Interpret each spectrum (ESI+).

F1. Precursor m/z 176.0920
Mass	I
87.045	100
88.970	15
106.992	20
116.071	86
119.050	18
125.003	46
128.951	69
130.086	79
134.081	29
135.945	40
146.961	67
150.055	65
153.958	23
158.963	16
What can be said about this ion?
C7H14NO4+; most likely C7H13NO4 as [M+H]+. No structure assigned. Much of the strong signal is not assigned to this ion. RT 9.0 min.

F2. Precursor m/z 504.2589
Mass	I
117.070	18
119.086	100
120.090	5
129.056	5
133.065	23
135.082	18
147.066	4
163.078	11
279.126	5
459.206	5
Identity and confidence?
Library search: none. No confident formula. Low-mass fragments fit 119.086 C9H11+, 117.070 C9H9+. RT 4.5 min.

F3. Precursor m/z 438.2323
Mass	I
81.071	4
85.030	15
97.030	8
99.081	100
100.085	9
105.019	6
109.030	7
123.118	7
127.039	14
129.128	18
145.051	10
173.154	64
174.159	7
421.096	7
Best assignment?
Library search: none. No confident formula. Low-mass fragments fit 173.154 C10H21O2+, 145.051 C7H5N4+, 129.128 C8H17O+, 127.039 C6H7O3+, 99.081 C6H11O+. RT 3.4 min.

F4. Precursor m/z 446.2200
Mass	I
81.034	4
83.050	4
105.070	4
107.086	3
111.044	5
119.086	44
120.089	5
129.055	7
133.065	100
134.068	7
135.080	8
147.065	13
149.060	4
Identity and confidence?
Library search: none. Tentative formulas, best first: C21H36NO7S+ (85% of fragment height). Low-mass fragments fit 135.080 C9H11O+, 129.055 C6H9O3+, 119.086 C9H11+. RT 4.4 min.

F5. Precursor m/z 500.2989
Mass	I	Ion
81.071	4	C6H9+
83.086	10	C6H11+
89.061	5
97.102	13	C7H13+
119.086	11	C9H11+
121.102	4
125.000	7	C2H6O4P+
135.119	4
155.010	4
261.226	3
311.258	100	C19H35O3+
312.261	25
313.275	5	C19H37O3+
447.250	4
Identity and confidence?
C22H47NO9P+; most likely C22H43O9P as [M+NH4]+. No structure assigned. Likely class: Glycerophospholipids. RT 5.2 min.

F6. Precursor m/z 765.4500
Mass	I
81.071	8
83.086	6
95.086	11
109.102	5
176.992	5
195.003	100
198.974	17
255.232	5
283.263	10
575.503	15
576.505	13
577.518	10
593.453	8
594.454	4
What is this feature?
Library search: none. No confident formula. Low-mass fragments fit 95.086 C7H11+, 83.086 C6H11+. RT 7.6 min.

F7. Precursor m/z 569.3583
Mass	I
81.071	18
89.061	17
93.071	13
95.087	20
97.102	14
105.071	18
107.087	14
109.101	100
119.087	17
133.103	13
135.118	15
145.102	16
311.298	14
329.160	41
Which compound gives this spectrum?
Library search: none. No confident formula. Low-mass fragments fit 135.118 C10H15+, 109.101 C8H13+. RT 6.7 min.

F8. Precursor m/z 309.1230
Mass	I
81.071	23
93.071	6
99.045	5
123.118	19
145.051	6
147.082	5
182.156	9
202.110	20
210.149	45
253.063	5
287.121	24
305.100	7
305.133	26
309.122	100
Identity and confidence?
Composition C14H23NaO4P+; not identified further. This ion alone may not settle the call. RT 4.0 min.

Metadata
Organism or sample type: Zea mays
MS platform: Q-Exactive
Method: Q-Exactive LC-MS/MS
Health: infected
Data set: 3D-Maize I
Keywords: Maize, Metabolomics, LC-MS/MS
